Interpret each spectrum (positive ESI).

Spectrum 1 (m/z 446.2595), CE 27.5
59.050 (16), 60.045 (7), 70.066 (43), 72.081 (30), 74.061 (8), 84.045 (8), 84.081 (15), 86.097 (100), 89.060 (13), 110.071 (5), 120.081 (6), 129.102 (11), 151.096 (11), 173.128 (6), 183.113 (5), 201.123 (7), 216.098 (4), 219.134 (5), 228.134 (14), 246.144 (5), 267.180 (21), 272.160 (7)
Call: By mass alone: 120.081 C8H10N+, 89.060 C4H9O2+, 86.097 C5H12N+, 84.081 C5H10N+, 84.045 C4H6NO+, 74.061 C3H8NO+, 72.081 C4H10N+, 70.066 C4H8N+, 60.045 C2H6NO+, 59.050 C3H7O+.

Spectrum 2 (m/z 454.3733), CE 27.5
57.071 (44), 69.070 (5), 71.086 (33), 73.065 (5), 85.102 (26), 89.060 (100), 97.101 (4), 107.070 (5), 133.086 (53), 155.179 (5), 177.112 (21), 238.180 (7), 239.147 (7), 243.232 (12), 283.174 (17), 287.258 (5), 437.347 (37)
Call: [M+NH4]+ of C23H48O7; a weak lead is CCCCCCCCCCCOCCOCCOCCOCCOCCOCCO or something close to it. Likely class: Organooxygen compounds.
Peaks: 437.347: C23H49O7+; 283.174: C12H27O7+; 243.232: C15H31O2+; 238.180: C14H24NO2+; 177.112: C8H17O4+; 155.179: C11H23+; 133.086: C6H13O3+; 107.070: C4H11O3+; 97.101: C7H13+; 89.060: C4H9O2+; 85.102: C6H13+; 73.065: C4H9O+; 71.086: C5H11+; 69.070: C5H9+; 57.071: C4H9+
Chance of each structure for C23H48O7 [M+NH4]+: CCCCCCCCCCCOCCOCCOCCOCCOCCOCCO, p=66%; something else, p=34%

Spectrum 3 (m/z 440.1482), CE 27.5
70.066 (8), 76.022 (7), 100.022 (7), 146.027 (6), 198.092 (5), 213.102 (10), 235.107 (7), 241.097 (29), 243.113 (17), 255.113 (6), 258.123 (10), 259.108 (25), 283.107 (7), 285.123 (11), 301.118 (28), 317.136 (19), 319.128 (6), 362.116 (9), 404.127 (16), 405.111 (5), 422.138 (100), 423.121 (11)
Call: C19H26N3O7S+; most likely C19H25N3O7S as [M+H]+. No structure assigned.
Peaks: 423.121: C19H23N2O7S+; 422.138: C19H24N3O6S+; 405.111: C19H21N2O6S+; 404.127: C19H22N3O5S+; 362.116: C17H20N3O4S+; 319.128: C16H19N2O5+; 317.136: C13H21N2O7+; 301.118: C16H17N2O4+; 285.123: C16H17N2O3+; 283.107: C16H15N2O3+; 259.108: C14H15N2O3+; 258.123: C14H16N3O2+; 255.113: C15H15N2O2+; 243.113: C14H15N2O2+; 241.097: C14H13N2O2+; 235.107: C12H15N2O3+; 213.102: C13H13N2O+; 146.027: C5H8NO2S+; 100.022: C4H6NS+; 76.022: C2H6NS+; 70.066: C4H8N+

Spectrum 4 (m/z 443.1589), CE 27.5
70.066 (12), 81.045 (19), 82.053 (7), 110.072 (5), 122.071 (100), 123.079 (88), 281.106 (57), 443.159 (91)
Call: Ion formula probably C18H27N4O7S+.
Peaks: 443.159: C18H27N4O7S+ precursor; 123.079: C6H9N3+•; 122.071: C6H8N3+; 110.072: C5H8N3+; 81.045: C4H5N2+; 70.066: C4H8N+
Chance of each structure for C18H26N4O7S [M+H]+: Cc1ncc(Cn2c(C)c(CCOC3OC(CO)C(O)C(O)C3O)sc2=O)c(N)n1 (in silico), p=17%; something else, p=83%

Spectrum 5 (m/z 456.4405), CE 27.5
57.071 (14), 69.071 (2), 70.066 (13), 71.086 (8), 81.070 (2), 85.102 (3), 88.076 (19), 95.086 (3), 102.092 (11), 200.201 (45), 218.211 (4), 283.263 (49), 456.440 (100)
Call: Ion formula probably C28H58NO3+.
Peaks: 456.440: C28H58NO3+ precursor; 283.263: C18H35O2+; 218.211: C12H28NO2+; 200.201: C12H26NO+; 95.086: C7H11+; 85.102: C6H13+; 81.070: C6H9+; 71.086: C5H11+; 69.071: C5H9+; 57.071: C4H9+

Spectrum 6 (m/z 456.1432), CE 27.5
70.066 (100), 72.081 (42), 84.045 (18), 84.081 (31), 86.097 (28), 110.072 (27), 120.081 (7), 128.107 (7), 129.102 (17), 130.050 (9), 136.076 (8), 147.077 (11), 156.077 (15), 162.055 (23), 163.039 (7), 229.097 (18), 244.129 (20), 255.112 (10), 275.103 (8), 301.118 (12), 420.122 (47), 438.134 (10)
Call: Precursor loses H2O to 438.134, 2 H2O to 420.122. Tentative formulas, best first: C19H26N3O8S+ (score 0.86, explains 100%). If right, neutral C19H25N3O8S, [M+H]+. Under C19H26N3O8S+: main product ions: 438.134 C19H24N3O7S+, 420.122 C19H22N3O6S+, 301.118 C16H17N2O4+, 275.103 C14H15N2O4+, 255.112 C15H15N2O2+, 244.129 C10H18N3O4+, 229.097 C13H13N2O2+, 163.039 C9H7O3+, 162.055 C9H8NO2+, 156.077 C6H10N3O2+, 147.077 C5H11N2O3+, 136.076 C8H10NO+, 130.050 C5H8NO3+, 129.102 C6H13N2O+, 128.107 C7H14NO+, 120.081 C8H10N+, 110.072 C5H8N3+, 86.097 C5H12N+, 84.081 C5H10N+, 84.045 C4H6NO+, 72.081 C4H10N+, 70.066 C4H8N+.

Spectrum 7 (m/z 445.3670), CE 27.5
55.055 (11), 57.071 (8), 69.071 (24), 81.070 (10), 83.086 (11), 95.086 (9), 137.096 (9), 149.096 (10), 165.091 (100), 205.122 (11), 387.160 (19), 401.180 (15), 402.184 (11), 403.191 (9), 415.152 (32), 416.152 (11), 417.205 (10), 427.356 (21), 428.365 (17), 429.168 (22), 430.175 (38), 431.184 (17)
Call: Ion formula probably C29H49O3+. Likely class: Prenol lipids.
Peaks: 428.365: C29H48O2+•; 427.356: C29H47O2+; 205.122: C13H17O2+; 165.091: C10H13O2+; 149.096: C10H13O+; 137.096: C9H13O+; 95.086: C7H11+; 83.086: C6H11+; 81.070: C6H9+; 69.071: C5H9+; 57.071: C4H9+; 55.055: C4H7+

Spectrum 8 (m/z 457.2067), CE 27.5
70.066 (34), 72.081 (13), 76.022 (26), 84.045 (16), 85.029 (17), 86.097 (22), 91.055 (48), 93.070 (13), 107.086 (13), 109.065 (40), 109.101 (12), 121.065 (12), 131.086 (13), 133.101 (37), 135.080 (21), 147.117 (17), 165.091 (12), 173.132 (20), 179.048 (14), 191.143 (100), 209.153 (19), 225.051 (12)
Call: Precursor loses C12H20O10 to 133.101. By mass alone: 173.132 C13H17+, 147.117 C11H15+, 133.101 C10H13+, 131.086 C10H11+, 109.101 C8H13+, 109.065 C7H9O+, 107.086 C8H11+, 93.070 C7H9+, 91.055 C7H7+, 86.097 C5H12N+, 85.029 C4H5O2+, 84.045 C4H6NO+, 72.081 C4H10N+, 70.066 C4H8N+.

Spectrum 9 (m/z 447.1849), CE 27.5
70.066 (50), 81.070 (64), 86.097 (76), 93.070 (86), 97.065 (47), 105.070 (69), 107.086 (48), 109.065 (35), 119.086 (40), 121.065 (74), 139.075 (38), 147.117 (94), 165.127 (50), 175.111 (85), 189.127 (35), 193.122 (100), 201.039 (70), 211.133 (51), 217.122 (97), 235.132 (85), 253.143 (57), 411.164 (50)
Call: Precursor loses 2 H2O to 411.164. By mass alone: 147.117 C11H15+, 119.086 C9H11+, 109.065 C7H9O+, 107.086 C8H11+, 105.070 C8H9+, 97.065 C6H9O+, 93.070 C7H9+, 86.097 C5H12N+, 81.070 C6H9+, 70.066 C4H8N+.

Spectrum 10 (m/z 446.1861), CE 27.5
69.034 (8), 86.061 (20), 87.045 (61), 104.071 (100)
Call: Tentative formulas, best first: C16H32NO13+ (score 0.86, explains 100%); C29H24N3O2+ (score 0.10, explains 100%). Under C16H32NO13+: fragment formulas: 87.045 C4H7O2+, 69.034 C4H5O+.

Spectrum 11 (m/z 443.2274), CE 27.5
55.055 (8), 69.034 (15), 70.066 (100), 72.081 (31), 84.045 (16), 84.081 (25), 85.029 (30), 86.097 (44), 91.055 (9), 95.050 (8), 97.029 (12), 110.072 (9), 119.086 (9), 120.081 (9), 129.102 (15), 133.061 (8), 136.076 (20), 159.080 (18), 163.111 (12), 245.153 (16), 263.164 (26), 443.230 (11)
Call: Precursor loses C6H12O6 to 263.164. By mass alone: 120.081 C8H10N+, 119.086 C9H11+, 97.029 C5H5O2+, 95.050 C6H7O+, 91.055 C7H7+, 86.097 C5H12N+, 85.029 C4H5O2+, 84.081 C5H10N+, 84.045 C4H6NO+, 72.081 C4H10N+, 70.066 C4H8N+, 69.034 C4H5O+, 55.055 C4H7+.

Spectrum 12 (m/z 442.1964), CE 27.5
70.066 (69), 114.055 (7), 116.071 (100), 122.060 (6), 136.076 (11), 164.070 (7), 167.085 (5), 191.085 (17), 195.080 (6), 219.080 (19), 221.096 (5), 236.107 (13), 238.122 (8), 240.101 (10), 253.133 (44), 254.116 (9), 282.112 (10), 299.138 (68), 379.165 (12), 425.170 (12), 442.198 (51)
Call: [M+H]+ of C23H27N3O6; a weak lead is Tyr-Tyr-Pro, NC(Cc1ccc(O)cc1)C(=O)NC(Cc1ccc(O)cc1)C(=O)N1CCCC1C(=O)O or something close to it. Likely class: Carboxylic acids and derivatives.
Peaks: 442.198: C23H28N3O6+ precursor; 425.170: C23H25N2O6+; 379.165: C22H23N2O4+; 299.138: C17H19N2O3+; 282.112: C17H16NO3+; 253.133: C16H17N2O+; 240.101: C15H14NO2+; 238.122: C16H16NO+; 236.107: C16H14NO+; 221.096: C16H13O+; 219.080: C16H11O+; 195.080: C14H11O+; 191.085: C15H11+; 167.085: C13H11+; 164.070: C9H10NO2+; 136.076: C8H10NO+; 122.060: C7H8NO+; 116.071: C5H10NO2+; 114.055: C5H8NO2+; 70.066: C4H8N+

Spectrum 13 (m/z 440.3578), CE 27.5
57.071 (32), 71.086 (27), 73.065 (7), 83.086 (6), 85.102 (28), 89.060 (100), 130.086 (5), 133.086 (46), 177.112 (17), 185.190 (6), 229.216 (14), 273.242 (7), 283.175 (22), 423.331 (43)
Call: [M+NH4]+ of C22H46O7; a weak lead is CCCCCCCCCCOCCOCCOCCOCCOCCOCCO or something close to it. Likely class: Organooxygen compounds.
Peaks: 423.331: C22H47O7+; 283.175: C12H27O7+; 229.216: C14H29O2+; 185.190: C12H25O+; 177.112: C8H17O4+; 133.086: C6H13O3+; 89.060: C4H9O2+; 85.102: C6H13+; 83.086: C6H11+; 73.065: C4H9O+; 71.086: C5H11+; 57.071: C4H9+
Chance of each structure for C22H46O7 [M+NH4]+: CCCCCCCCCCOCCOCCOCCOCCOCCOCCO, p=64%; CC(C)CCCCCCCOCCOCCOCCOCCOCCOCCO, p=6%; something else, p=30%

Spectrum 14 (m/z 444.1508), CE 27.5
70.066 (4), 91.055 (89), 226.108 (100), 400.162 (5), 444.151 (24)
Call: By mass alone: 91.055 C7H7+.

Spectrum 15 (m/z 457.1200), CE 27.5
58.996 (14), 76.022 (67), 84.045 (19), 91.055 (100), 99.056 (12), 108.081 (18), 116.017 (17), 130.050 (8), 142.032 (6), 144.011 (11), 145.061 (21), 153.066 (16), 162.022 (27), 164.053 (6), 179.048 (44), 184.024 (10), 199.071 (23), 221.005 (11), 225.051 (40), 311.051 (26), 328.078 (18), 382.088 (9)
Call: Likely NC(CCC(=O)NC(CSC(=S)NCc1ccccc1)C(=O)NCC(=O)O)C(=O)O or a close isomer (C18H24N4O6S2, [M+H]+). Likely class: Carboxylic acids and derivatives.
Peaks: 382.088: C16H20N3O4S2+; 328.078: C13H18N3O3S2+; 311.051: C13H15N2O3S2+; 221.005: C6H9N2O3S2+; 199.071: C8H11N2O4+; 179.048: C5H11N2O3S+; 164.053: C9H10NS+; 162.022: C5H8NO3S+; 153.066: C7H9N2O2+; 145.061: C5H9N2O3+; 144.011: C5H6NO2S+; 142.032: C6H8NOS+; 130.050: C5H8NO3+; 116.017: C4H6NOS+; 108.081: C7H10N+; 99.056: C4H7N2O+; 91.055: C7H7+; 84.045: C4H6NO+; 76.022: C2H6NS+; 58.996: C2H3S+
Chance of each structure for C18H24N4O6S2 [M+H]+: NC(CCC(=O)NC(CSC(=S)NCc1ccccc1)C(=O)NCC(=O)O)C(=O)O, p=73%; something else, p=27%

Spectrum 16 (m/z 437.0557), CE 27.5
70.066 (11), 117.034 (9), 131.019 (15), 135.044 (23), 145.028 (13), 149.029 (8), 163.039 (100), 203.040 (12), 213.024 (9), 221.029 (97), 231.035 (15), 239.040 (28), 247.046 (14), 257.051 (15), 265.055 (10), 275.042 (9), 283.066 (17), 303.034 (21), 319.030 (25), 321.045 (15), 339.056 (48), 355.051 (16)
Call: By mass alone: 70.066 C4H8N+.

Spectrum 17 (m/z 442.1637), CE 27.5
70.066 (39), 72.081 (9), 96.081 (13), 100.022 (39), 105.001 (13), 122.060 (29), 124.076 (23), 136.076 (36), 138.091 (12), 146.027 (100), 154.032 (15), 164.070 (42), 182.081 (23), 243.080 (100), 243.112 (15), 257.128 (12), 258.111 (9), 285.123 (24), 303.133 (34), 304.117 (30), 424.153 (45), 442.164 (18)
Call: Precursor loses H2O to 424.153. Tentative formulas, best first: C19H28N3O7S+ (score 0.59, explains 100%). If right, neutral C19H27N3O7S, [M+H]+. Under C19H28N3O7S+: fragments: 424.153 C19H26N3O6S+, 304.117 C8H22N3O7S+, 303.133 C16H19N2O4+, 285.123 C16H17N2O3+, 258.111 C7H20N3O5S+, 257.128 C15H17N2O2+, 243.112 C14H15N2O2+, 182.081 C9H12NO3+, 164.070 C9H10NO2+, 154.032 C7H8NOS+, 146.027 C5H8NO2S+, 138.091 C8H12NO+, 136.076 C8H10NO+, 124.076 C7H10NO+, 122.060 C7H8NO+, 105.001 C3H5O2S+, 100.022 C4H6NS+, 96.081 C6H10N+, 72.081 C4H10N+, 70.066 C4H8N+.

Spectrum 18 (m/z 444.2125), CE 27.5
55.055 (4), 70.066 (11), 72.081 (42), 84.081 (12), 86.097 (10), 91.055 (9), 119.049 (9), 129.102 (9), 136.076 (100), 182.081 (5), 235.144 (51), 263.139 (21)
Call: [M+H]+ of C23H29N3O6; a weak lead is Val-Tyr-Tyr, CC(C)C(N)C(=O)NC(Cc1ccc(O)cc1)C(=O)NC(Cc1ccc(O)cc1)C(=O)O or something close to it. Likely class: Polypeptides.
Peaks: 263.139: C14H19N2O3+; 235.144: C13H19N2O2+; 182.081: C9H12NO3+; 136.076: C8H10NO+; 129.102: C6H13N2O+; 119.049: C8H7O+; 91.055: C7H7+; 86.097: C5H12N+; 84.081: C5H10N+; 72.081: C4H10N+; 70.066: C4H8N+; 55.055: C4H7+
Chance of each structure for C23H29N3O6 [M+H]+: Val-Tyr-Tyr, CC(C)C(N)C(=O)NC(Cc1ccc(O)cc1)C(=O)NC(Cc1ccc(O)cc1)C(=O)O, p=55%; Tyr-Val-Tyr, CC(C)C(NC(=O)C(N)Cc1ccc(O)cc1)C(=O)NC(Cc1ccc(O)cc1)C(=O)O, p=4%; something else, p=41%

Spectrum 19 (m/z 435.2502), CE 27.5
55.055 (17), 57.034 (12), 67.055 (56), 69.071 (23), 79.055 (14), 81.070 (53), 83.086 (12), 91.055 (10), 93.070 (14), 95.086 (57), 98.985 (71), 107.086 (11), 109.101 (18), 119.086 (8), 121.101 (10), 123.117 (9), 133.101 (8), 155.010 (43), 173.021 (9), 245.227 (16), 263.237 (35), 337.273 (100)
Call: Tentatively the lipid LPA 18:2 (C21H39O7P, [M+H]+).
Peaks: 337.273: C21H37O3+; 263.237: C18H31O+; 245.227: C18H29+; 173.021: C3H10O6P+; 155.010: C3H8O5P+; 133.101: C10H13+; 123.117: C9H15+; 121.101: C9H13+; 119.086: C9H11+; 109.101: C8H13+; 107.086: C8H11+; 98.985: H4O4P+; 95.086: C7H11+; 93.070: C7H9+; 91.055: C7H7+; 83.086: C6H11+; 81.070: C6H9+; 79.055: C6H7+; 69.071: C5H9+; 67.055: C5H7+; 57.034: C3H5O+; 55.055: C4H7+

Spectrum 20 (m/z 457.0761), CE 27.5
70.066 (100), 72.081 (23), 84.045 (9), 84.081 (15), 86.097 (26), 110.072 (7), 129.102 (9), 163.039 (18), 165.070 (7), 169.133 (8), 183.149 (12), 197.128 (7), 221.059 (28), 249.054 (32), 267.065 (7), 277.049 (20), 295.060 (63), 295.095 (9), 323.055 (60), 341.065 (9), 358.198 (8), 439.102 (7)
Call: By mass alone: 86.097 C5H12N+, 84.081 C5H10N+, 84.045 C4H6NO+, 72.081 C4H10N+, 70.066 C4H8N+.

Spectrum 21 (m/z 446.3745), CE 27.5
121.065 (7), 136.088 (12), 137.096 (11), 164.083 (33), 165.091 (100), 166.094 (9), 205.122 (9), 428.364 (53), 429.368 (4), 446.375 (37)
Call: Precursor loses H2O to 428.364. Tentative formulas, best first: C27H48N3O2+ (score 0.86, explains 91%). If right, neutral C27H47N3O2, [M+H]+. Under C27H48N3O2+: fragment formulas: 428.364 C27H46N3O+, 205.122 C13H17O2+, 165.091 C10H13O2+, 137.096 C9H13O+, 121.065 C8H9O+.

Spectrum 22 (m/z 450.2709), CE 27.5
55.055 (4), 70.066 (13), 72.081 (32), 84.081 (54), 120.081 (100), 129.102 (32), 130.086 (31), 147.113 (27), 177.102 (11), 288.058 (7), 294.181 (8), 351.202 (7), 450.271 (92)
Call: C22H36N5O5+; most likely C22H35N5O5 as [M+H]+. No structure assigned. Likely class: Polypeptides.
Peaks: 450.271: C22H36N5O5+ precursor; 351.202: C17H27N4O4+; 294.181: C15H24N3O3+; 177.102: C10H13N2O+; 147.113: C6H15N2O2+; 130.086: C6H12NO2+; 129.102: C6H13N2O+; 120.081: C8H10N+; 84.081: C5H10N+; 72.081: C4H10N+; 70.066: C4H8N+; 55.055: C4H7+

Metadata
Organism listed for the study: Carica papaya
Mass spectrometer: Q Exactive
Title: Reference metabolome of Carica papaya, several tissues, redundant spectra removed
